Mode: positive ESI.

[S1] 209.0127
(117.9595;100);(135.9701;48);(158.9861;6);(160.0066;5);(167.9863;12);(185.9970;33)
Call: Likely inorganic or metal-containing ion. tR 16.1 min.

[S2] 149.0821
(67.0292;11) [C3H3N2+ (loss of C4H6N2)];(106.0397;6) [C5H4N3+ (loss of C2H5N)];(107.0602;8) [C6H7N2+ (loss of CH2N2)];(108.0557;8) [C5H6N3+ (loss of C2H3N)];(108.0682;16) [C6H8N2+•];(121.0286;14);(122.0712;30) [C6H8N3+ (loss of HCN)];(149.0820;100) [precursor]
Call: Likely formula C7H8N4 ([M+H]+, ion C7H9N4+). tR 16.1 min.
Chance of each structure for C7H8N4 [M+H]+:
- 0.14 (2,6-dimethylpyrimidin-4-yl)cyanamide, Cc1cc(NC#N)nc(C)n1
- 0.10 5,7-dimethyl-[1,2,4]triazolo[1,5-a]pyrimidine, Cc1cc(C)n2ncnc2n1
- 0.05 5,7-dimethyl-[1,2,4]triazolo[4,3-c]pyrimidine, Cc1cc2nncn2c(C)n1
- 0.03 5,7-Dimethyl-[1,2,4]triazolo[4,3-a]pyrimidine, Cc1cc(C)n2cnnc2n1
- 0.68 not listed

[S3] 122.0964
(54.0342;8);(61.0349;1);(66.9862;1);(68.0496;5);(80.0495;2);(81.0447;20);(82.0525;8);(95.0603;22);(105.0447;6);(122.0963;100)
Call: Likely formula C8H11N ([M+H]+, ion C8H12N+). tR 16.1 min.

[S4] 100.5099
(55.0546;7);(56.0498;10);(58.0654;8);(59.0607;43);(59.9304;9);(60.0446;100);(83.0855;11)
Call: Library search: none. Formula: undetermined. tR 16.1 min.

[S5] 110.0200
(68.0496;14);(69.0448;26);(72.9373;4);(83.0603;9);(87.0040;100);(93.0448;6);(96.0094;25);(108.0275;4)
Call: Probably not a sample metabolite as such: magnesium adduct ion, MgC2H4N3O+. This scan alone may not settle the call. tR 16.2 min.

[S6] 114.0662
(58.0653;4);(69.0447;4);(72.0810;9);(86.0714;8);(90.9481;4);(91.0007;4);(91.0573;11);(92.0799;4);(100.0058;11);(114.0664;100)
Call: Ion formula C4H8N3O+; adduct and structure open. This scan alone may not settle the call. tR 16.2 min.

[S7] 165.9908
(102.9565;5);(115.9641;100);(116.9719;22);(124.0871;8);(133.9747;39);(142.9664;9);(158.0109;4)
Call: Likely inorganic or metal-containing ion. tR 16.2 min.

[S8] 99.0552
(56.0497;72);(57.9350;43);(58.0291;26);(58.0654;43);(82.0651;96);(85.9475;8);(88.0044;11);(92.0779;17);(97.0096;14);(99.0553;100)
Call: Likely formula C4H6N2O ([M+H]+, ion C4H7N2O+). tR 16.2 min.

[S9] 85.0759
(54.9150;4);(58.0653;11) [C3H8N+ (loss of HCN)];(68.0497;18) [C4H6N+ (loss of NH3)];(85.0759;100) [precursor]
Call: Likely formula C4H8N2 ([M+H]+, ion C4H9N2+). tR 16.3 min.
Chance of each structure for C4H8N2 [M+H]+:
- 0.06 4-aminobutanenitrile, N#CCCCN
- 0.05 2-amino-2-methylpropanenitrile, CC(C)(N)C#N
- 0.89 not listed

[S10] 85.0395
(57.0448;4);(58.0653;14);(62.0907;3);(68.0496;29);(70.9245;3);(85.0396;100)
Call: Likely formula C3H4N2O ([M+H]+, ion C3H5N2O+). tR 16.3 min.

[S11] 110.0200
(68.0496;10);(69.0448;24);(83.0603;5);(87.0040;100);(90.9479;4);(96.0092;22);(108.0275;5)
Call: Probably not a sample metabolite as such: magnesium adduct ion, MgC2H4N3O+. This scan alone may not settle the call. tR 16.3 min.

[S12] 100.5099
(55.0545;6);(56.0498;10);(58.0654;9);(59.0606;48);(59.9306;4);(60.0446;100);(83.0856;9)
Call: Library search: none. Formula: undetermined. tR 16.3 min.

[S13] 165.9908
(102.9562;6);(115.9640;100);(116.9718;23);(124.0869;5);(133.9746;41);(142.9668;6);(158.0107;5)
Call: Likely inorganic or metal-containing ion. tR 16.3 min.

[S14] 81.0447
(54.0342;100) [C3H4N+ (loss of HCN)];(81.0448;39) [precursor]
Call: Likely formula C4H4N2 ([M+H]+, ion C4H5N2+). This scan alone may not settle the call. tR 16.3 min.
Chance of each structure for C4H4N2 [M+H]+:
- 0.30 Pyrimidine, c1cncnc1
- 0.27 Pyrazine, c1cnccn1
- 0.11 Pyridazine, c1ccnnc1
- 0.32 not listed

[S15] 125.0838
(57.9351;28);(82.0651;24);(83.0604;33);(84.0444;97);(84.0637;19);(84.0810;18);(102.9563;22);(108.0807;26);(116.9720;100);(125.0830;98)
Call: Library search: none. Formula: undetermined. Low-mass fragments fit 108.0807 C7H10N+, 84.0810 C5H10N+, 84.0444 C4H6NO+, 83.0604 C4H7N2+, 82.0651 C5H8N+. Possible markers: 84.0810 (lysine or pipecolate immonium), 84.0444 (glutamate or glutamine fragment). tR 16.3 min.

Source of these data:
Species: Homo sapiens
Material: serum (reference material SRM 909c)
Method: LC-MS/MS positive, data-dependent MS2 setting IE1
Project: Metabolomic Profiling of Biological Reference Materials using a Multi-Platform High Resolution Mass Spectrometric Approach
